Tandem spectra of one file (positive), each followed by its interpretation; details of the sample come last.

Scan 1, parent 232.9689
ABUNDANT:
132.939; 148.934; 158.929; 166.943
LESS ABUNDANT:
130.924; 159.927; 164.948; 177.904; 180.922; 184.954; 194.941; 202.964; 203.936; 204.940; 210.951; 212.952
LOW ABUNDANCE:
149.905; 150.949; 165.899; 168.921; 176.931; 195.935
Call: Likely inorganic or metal-containing ion. A better scan would help confirm this. Estimated probability 0.78. RT 17.9 min.

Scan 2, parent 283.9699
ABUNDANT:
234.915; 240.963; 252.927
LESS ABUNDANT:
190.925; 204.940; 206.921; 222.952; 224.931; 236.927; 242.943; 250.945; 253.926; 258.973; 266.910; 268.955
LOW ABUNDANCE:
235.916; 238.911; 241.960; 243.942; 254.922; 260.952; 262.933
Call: Best ion formula, uncertain: C7H8N3NaO2PS2+. Estimated probability 0.82. RT 18.0 min.

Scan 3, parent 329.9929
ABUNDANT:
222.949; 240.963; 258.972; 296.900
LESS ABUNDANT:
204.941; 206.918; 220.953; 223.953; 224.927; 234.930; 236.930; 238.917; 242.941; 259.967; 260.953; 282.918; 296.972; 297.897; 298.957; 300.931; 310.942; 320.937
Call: Likely inorganic or metal-containing ion. A better scan would help confirm this. Estimated probability 0.66. RT 18.0 min.

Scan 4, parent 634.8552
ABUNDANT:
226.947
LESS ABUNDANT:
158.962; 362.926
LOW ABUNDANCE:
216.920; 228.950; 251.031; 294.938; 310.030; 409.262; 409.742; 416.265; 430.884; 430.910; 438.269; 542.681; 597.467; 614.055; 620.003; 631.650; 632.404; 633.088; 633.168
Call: Likely inorganic or metal-containing ion. Estimated probability 0.80. RT 20.3 min.

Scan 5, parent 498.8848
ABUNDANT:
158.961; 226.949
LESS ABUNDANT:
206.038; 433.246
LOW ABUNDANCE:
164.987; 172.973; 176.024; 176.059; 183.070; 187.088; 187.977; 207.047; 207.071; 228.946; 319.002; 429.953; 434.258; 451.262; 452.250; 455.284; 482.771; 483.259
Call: Likely inorganic or metal-containing ion. A better scan would help confirm this. Estimated probability 0.66. RT 20.3 min.

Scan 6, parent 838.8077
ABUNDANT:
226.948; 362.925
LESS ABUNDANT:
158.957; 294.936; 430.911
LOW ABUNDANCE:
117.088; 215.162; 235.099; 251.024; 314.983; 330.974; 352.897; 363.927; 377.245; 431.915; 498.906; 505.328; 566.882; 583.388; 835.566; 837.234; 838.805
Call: Likely salt cluster ion: C9H11N2O25Na11K+. A better scan would help confirm this. Estimated probability 0.68. RT 20.3 min.

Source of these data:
Organism: Pseudoalteromonas sp. with Staphylococcus aureus
Mass spectrometer: maXis
Sample metadata: treatment: co-culture with Staphylococcus aureus; medium: M1 agar; strain: CO342X; extract: ethyl acetate
Title: Pseudoalteromonas sp. genome mining.
Keywords: Pseudoalteromonas PKS NRPS
